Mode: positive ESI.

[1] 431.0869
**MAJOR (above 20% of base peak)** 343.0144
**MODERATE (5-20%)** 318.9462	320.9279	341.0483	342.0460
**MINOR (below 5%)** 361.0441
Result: Likely inorganic or metal-containing ion. A better scan would help confirm this. (p = 0.78). tR 2868 s.

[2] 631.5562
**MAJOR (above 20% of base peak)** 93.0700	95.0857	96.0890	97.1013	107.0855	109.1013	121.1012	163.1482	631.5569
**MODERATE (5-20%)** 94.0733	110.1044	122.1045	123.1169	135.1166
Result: Fragments with one fitting formula: 109.1013 C8H13+, 95.0857 C7H11+, 93.0700 C7H9+. Ranked ion formulas (unconfirmed): C43H71N2O+ (73% of fragment height). tR 2912 s.

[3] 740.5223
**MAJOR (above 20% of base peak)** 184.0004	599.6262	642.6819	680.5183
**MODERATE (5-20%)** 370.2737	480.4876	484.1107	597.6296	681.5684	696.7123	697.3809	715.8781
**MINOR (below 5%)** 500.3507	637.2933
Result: Ion formula probably C41H75NO8P+. tR 3093 s.

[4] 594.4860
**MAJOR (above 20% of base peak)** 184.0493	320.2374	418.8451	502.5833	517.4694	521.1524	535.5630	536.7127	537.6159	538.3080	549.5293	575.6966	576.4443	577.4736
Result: Composition C32H69NO6P+; not identified further. A better scan would help confirm this. tR 2932 s.

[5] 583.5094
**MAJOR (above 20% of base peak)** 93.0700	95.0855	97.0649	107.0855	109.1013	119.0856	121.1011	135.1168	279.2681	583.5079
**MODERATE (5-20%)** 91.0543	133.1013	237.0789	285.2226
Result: Assigned ions: 279.2681 C19H35O+, 121.1011 C9H13+, 95.0855 C7H11+, 93.0700 C7H9+. Ion formula probably C39H67O3+. (p = 0.51). tR 2778 s.

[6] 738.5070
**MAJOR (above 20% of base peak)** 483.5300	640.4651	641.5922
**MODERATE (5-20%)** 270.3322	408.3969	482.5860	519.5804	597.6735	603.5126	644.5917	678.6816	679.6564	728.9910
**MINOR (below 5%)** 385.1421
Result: Composition C41H73NO8P+; not identified further. A better scan would help confirm this. tR 2849 s.

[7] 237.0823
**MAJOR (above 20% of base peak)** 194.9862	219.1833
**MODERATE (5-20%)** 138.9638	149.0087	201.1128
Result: Reads as calcium adduct ion (CaC8H21O3S+). A better scan would help confirm this. (p = 0.91). tR 3183 s.

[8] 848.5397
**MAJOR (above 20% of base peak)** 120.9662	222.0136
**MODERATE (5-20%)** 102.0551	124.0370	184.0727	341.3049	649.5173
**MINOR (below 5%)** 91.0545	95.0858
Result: Peaks explained: 222.0136 C4H10NNaO6P+, 124.0370 C4H7NNaO2+. Ion formula probably C45H80NNaO10P+. (p = 0.50). tR 2952 s.
Possible structures for C45H80NO10P [M+Na]+ (probability): CCCCCC=CCC=CCC=CCC=CCCCC(=O)OC(COC(=O)CCCCCCCCCCCCCCCCC)COP(=O)(O)OCCNCC(=O)O (37%); none of these (63%)

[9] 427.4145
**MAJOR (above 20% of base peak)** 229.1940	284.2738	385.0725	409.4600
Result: Ion formula probably C27H55O3+. This ion alone may not settle the call. tR 2991 s.

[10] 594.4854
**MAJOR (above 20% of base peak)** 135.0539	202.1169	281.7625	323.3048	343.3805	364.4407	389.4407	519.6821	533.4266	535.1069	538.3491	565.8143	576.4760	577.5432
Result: Mass differences fit H2O to 576.4760. Composition C32H69NO6P+; not identified further. A better scan would help confirm this. tR 2872 s.

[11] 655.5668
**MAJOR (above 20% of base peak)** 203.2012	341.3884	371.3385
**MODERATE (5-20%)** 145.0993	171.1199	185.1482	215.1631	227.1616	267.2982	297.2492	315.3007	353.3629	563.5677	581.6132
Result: Ion formula probably C43H75O4+. tR 2994 s.

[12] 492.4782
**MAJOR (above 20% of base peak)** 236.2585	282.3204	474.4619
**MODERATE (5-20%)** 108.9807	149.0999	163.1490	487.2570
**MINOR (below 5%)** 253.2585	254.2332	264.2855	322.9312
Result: Composition C32H62NO2+; not identified further. A better scan would help confirm this. tR 3006 s.

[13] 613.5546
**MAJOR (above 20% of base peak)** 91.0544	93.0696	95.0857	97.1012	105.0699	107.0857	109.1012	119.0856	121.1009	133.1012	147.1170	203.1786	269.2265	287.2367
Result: Peaks explained: 119.0856 C9H11+, 91.0544 C7H7+. Ion formula probably C41H73O3+. (p = 0.68). tR 2962 s.
Possible structures for C41H72O3 [M+H]+ (probability): CCCCCC=CCC=CCC=CCC=CCCCC(=O)OC(=O)CCCCCCCCCCCCCCCCCCCC (in silico) (9%); CCCCCC=CCC=CCC=CCC=CCCCC(=O)OCC(=O)CCCCCCCCCCCCCCCCCCC (in silico) (3%); CCCCCC=CCC=CCC=CCC=CCCCC(=O)OCCCCCCCCCCCCCCCCCCCCC=O (in silico) (3%); none of these (85%)

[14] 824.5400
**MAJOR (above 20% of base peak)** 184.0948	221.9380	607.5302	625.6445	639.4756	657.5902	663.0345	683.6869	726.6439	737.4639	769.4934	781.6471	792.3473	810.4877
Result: Composition C43H80NNaO10P+; not identified further. A better scan would help confirm this. tR 2955 s.

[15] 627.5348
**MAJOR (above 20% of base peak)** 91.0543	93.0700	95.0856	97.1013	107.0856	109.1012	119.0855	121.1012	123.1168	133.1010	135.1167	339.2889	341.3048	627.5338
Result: Assigned ions: 341.3048 C21H41O3+, 339.2889 C21H39O3+, 121.1012 C9H13+, 109.1012 C8H13+, 95.0856 C7H11+, 93.0700 C7H9+. Ion formula probably C41H71O4+. tR 2764 s.

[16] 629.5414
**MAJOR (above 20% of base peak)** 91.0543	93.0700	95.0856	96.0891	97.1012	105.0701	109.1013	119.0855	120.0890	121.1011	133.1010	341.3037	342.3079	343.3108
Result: Fragments with one fitting formula: 105.0701 C8H9+, 95.0856 C7H11+, 91.0543 C7H7+. Commonly read as 91.0543 (benzyl or tropylium), though other structures fit. tR 2791 s.

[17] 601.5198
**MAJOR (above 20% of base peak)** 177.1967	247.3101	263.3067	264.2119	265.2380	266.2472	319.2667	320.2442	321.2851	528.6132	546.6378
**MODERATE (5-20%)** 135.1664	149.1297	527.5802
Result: Ion formula probably C39H69O4+. Much of the strong signal is not assigned to this ion. tR 3151 s.

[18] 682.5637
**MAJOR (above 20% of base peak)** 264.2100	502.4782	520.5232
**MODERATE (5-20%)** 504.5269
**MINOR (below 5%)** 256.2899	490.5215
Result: Composition C40H76NO7+; not identified further. A better scan would help confirm this. tR 3004 s.

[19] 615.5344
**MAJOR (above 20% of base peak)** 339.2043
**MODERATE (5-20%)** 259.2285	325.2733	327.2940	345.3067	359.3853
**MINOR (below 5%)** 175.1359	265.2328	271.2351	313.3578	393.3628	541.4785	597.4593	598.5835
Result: Composition C40H71O4+; not identified further. A better scan would help confirm this. Much of the strong signal is not assigned to this ion. tR 2760 s.

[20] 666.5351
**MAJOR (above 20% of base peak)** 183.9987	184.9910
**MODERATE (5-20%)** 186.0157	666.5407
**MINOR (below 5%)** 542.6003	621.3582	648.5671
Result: Ion formula probably C36H75NO7P+. The selected precursor is its M+2 isotope peak. tR 2881 s.

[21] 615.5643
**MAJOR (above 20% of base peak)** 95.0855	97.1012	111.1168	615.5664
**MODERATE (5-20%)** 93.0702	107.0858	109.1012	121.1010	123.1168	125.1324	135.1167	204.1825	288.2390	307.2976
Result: Fragments with one fitting formula: 111.1168 C8H15+, 97.1012 C7H13+, 95.0855 C7H11+. tR 2985 s.

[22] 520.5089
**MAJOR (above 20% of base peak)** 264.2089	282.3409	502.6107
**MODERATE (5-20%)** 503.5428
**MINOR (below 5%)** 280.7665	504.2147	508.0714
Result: Composition C34H66NO2+; not identified further. A better scan would help confirm this. tR 3013 s.

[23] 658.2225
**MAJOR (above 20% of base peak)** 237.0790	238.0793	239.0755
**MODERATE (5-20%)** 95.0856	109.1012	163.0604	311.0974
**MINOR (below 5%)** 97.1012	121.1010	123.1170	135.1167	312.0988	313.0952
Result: Fragments with one fitting formula: 109.1012 C8H13+, 95.0856 C7H11+. tR 3087 s.

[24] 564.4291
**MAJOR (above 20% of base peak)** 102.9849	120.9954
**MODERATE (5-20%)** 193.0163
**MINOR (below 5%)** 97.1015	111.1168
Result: Main product ions: 193.0163 C6H9O5S+, 120.9954 C3H5O3S+, 102.9849 C3H3O2S+. Ion C30H62NO6S+, likely [M+NH4]+ of C30H58O6S; structure open. (p = 0.83). tR 2791 s.
Possible structures for C30H58O6S [M+NH4]+ (probability): Propanoic acid, 3,3'-sulfonylbis-, didodecyl ester, CCCCCCCCCCCCOC(=O)CCS(=O)(=O)CCC(=O)OCCCCCCCCCCCC (46%); none of these (54%)

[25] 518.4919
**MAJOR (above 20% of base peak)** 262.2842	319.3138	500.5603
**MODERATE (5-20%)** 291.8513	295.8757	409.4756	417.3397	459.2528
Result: Composition C34H64NO2+; not identified further. A better scan would help confirm this. Much of the strong signal is not assigned to this ion. tR 3059 s.

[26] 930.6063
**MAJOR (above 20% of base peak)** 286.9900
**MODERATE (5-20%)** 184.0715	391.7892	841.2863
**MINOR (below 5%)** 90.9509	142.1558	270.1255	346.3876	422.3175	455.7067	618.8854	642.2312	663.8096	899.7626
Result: A weak lead: PI 40:5, C49H85O13P, [M+NH4]+. A better scan would help confirm this. (p = 0.54). tR 2834 s.

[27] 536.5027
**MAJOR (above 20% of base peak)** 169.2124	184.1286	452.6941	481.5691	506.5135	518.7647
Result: Likely inorganic or metal-containing ion. (p = 0.65). tR 3145 s.

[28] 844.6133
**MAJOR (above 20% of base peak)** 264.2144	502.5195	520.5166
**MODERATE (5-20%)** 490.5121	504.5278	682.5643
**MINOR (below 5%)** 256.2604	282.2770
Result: Composition C46H86NO12+; not identified further. A better scan would help confirm this. tR 2878 s.

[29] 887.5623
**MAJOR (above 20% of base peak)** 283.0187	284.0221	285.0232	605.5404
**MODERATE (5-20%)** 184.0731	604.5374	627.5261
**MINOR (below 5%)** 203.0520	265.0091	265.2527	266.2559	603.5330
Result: Ion C45H85NaO13P+, likely [M+Na]+ of C45H85O13P; structure open. A better scan would help confirm this. (p = 0.77). tR 2755 s.

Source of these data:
Sample origin: Homo sapiens
Acquired on: LTQ Orbitrap Velos
Preparation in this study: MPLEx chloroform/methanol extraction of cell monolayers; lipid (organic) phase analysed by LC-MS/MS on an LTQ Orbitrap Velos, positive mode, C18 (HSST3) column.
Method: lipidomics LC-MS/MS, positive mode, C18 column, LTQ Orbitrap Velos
Time: 7 h
Material: cultured lung cells, lipid extract
Strain: Calu-3
Extract: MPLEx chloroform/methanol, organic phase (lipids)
Treatment: mock infection
Dataset: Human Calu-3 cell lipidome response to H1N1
